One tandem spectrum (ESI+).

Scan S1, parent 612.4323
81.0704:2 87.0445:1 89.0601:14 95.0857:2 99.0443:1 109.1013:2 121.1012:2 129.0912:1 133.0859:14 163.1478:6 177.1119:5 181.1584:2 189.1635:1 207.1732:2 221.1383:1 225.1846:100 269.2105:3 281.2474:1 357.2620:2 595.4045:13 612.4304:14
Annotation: Fragments with one fitting formula: 163.1478 C12H19+, 89.0601 C4H9O2+. Formula: undetermined. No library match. Retention 6.6 min.

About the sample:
Species: Homo sapiens
MS platform: Q Exactive
Sample: material: feces; method: Q Exactive
Title: AMG SeedGrant
